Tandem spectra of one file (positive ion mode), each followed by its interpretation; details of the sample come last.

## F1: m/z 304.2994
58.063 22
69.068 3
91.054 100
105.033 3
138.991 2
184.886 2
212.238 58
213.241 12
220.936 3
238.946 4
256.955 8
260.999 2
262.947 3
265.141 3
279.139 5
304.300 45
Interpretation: The ion is C21H38N+. Likely class: Benzene and substituted derivatives. This scan alone may not settle the call. Elutes at 8.2 min.

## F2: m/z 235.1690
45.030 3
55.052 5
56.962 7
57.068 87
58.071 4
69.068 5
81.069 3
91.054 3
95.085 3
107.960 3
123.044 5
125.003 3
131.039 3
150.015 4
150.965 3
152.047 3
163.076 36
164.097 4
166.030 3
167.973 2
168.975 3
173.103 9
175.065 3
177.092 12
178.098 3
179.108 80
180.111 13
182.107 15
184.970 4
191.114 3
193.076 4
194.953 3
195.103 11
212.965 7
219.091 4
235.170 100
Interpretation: Neutral losses: C4H8 to 179.108. Ion C15H23O2+, likely [M+H]+ of C15H22O2; structure open. This scan alone may not settle the call. Elutes at 8.8 min.
Ranked candidates for C15H22O2 [M+H]+: 3,5-Ditert-butyl-4-hydroxybenzaldehyde, CC(C)(C)c1cc(C=O)cc(C(C)(C)C)c1O, p=23%; 3,5-Di-tert-butylsalicylaldehyde, CC(C)(C)c1cc(C=O)c(O)c(C(C)(C)C)c1, p=12%; other, p=65%

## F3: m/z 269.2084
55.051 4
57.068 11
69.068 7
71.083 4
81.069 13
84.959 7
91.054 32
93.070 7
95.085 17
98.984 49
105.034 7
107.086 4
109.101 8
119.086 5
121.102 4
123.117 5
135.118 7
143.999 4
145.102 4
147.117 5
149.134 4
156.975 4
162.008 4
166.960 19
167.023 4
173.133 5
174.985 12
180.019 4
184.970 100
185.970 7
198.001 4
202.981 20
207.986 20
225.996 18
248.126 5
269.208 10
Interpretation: Tentative composition C16H29O3+. This spectrum alone may not be enough to confirm it. Some main peaks are unassigned, so the spectrum may be mixed. Elutes at 8.4 min.

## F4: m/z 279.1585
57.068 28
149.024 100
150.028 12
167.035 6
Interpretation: Main product ions: 167.035 C8H7O4+, 149.024 C8H5O3+. [M+H]+ of C16H22O4; a weak lead is Dibutyl phthalate, CCCCOC(=O)c1ccccc1C(=O)OCCCC or something close to it. Elutes at 9.1 min.
Ranked candidates for C16H22O4 [M+H]+: Dibutyl phthalate, CCCCOC(=O)c1ccccc1C(=O)OCCCC, p=55%; Diisobutyl phthalate, CC(C)COC(=O)c1ccccc1C(=O)OCC(C)C, p=11%; other, p=34%

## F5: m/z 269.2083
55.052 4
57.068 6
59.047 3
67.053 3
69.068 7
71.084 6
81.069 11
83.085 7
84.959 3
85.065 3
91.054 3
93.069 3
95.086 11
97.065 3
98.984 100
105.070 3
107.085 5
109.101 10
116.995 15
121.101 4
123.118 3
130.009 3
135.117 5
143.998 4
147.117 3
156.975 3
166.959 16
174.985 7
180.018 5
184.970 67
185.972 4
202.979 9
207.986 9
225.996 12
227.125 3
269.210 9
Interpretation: Small ions: 83.085 C6H11+. No formula scored well. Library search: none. Elutes at 8.6 min.

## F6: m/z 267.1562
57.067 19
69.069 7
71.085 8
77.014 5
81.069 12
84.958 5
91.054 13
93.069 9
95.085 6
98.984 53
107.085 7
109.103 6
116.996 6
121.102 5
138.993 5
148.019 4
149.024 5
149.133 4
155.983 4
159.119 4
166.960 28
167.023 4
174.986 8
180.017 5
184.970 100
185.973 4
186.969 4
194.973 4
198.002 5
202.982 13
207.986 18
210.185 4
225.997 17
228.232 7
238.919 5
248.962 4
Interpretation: Fragment formulas: 91.054 C7H7+, 81.069 C6H9+. Tentative composition C13H24NaO4+. Some main peaks are unassigned, so the spectrum may be mixed. Elutes at 8.7 min.

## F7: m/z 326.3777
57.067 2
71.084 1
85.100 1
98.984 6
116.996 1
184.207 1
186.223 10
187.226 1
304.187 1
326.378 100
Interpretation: Likely Didecyl-dimethylammonium, CCCCCCCCCC[N+](C)(C)CCCCCCCCCC or a close isomer (C22H48N, [M]+). Likely class: Organonitrogen compounds. This scan alone may not settle the call. Elutes at 8.9 min.
Ranked candidates for C22H48N [M]+: Didecyl-dimethylammonium, CCCCCCCCCC[N+](C)(C)CCCCCCCCCC, p=88%; other, p=12%

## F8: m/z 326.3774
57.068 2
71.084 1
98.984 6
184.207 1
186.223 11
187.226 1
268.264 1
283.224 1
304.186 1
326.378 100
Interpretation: Likely Didecyl-dimethylammonium, CCCCCCCCCC[N+](C)(C)CCCCCCCCCC or a close isomer (C22H48N, [M]+). This scan alone may not settle the call. Elutes at 8.9 min.
Ranked candidates for C22H48N [M]+: Didecyl-dimethylammonium, CCCCCCCCCC[N+](C)(C)CCCCCCCCCC, p=87%; other, p=13%

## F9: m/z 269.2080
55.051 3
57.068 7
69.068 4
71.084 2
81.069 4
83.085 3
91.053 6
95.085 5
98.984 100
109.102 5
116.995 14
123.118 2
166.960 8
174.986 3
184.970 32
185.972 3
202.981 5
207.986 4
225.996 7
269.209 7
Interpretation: Tentative composition C16H29O3+. This spectrum alone may not be enough to confirm it. Some main peaks are unassigned, so the spectrum may be mixed. Elutes at 8.6 min.

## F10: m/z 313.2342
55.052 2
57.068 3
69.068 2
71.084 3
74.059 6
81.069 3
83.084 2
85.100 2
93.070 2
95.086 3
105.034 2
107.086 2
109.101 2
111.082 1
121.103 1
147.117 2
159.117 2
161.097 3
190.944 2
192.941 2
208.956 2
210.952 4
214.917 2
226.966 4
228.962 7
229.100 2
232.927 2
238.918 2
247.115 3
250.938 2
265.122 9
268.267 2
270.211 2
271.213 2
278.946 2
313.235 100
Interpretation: Small ions: 95.086 C7H11+, 85.100 C6H13+, 74.059 C3H8NO+. No formula scored well. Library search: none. Elutes at 8.4 min.

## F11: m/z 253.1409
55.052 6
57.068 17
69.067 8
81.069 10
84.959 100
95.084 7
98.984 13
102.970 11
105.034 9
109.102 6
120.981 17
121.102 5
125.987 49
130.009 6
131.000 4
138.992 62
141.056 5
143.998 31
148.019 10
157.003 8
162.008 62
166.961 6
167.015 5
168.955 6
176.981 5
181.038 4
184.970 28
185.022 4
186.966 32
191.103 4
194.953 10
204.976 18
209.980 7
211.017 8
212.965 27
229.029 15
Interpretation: Tentative composition C12H22NaO4+. This spectrum alone may not be enough to confirm it. Some main peaks are unassigned, so the spectrum may be mixed. Elutes at 8.2 min.

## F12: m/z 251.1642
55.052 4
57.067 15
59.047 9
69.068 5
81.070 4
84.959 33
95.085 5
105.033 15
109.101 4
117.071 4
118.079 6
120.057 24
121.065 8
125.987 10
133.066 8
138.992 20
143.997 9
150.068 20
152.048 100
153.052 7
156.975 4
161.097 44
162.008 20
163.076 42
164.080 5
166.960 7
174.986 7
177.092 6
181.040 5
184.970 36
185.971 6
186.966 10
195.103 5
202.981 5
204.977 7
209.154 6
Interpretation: Assigned ions: 163.076 C10H11O2+, 161.097 C11H13O+. Ion C15H23O3+, likely [M+H]+ of C15H22O3; structure open. Elutes at 8.9 min.

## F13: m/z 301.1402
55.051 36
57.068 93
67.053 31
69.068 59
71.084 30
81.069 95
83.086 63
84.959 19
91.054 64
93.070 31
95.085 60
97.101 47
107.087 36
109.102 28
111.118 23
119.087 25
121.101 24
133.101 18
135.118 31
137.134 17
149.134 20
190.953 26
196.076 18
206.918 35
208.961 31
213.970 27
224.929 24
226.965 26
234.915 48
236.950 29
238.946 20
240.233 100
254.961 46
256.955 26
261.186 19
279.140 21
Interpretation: Tentative composition C16H22NaO4+. This scan alone may not settle the call. Some main peaks are unassigned, so the spectrum may be mixed. Elutes at 9.0 min.

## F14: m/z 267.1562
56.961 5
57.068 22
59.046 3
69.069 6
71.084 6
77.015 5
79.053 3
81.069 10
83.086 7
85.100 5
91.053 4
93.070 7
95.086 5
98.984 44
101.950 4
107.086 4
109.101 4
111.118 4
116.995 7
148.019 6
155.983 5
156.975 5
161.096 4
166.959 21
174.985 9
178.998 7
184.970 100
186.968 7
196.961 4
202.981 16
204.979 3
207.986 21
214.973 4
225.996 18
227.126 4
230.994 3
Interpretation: Tentative composition C13H24NaO4+. Some main peaks are unassigned, so the spectrum may be mixed. Elutes at 8.7 min.

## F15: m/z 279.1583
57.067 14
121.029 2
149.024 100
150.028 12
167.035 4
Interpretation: [M+H]+ of C16H22O4; a weak lead is Dibutyl phthalate, CCCCOC(=O)c1ccccc1C(=O)OCCCC or something close to it. Elutes at 9.1 min.
Ranked candidates for C16H22O4 [M+H]+: Dibutyl phthalate, CCCCOC(=O)c1ccccc1C(=O)OCCCC, p=55%; Diisobutyl phthalate, CC(C)COC(=O)c1ccccc1C(=O)OCC(C)C, p=11%; other, p=34%

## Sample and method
Organism or sample type: Taonia atomaria
Mass spectrometer: LCMS-qTOF
Preparation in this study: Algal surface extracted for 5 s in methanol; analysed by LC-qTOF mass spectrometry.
Sample metadata: extract: methanol, 5 s surface dip; material: algal surface extract
Data set: Taonia atomaria EMPREINTES project
Repository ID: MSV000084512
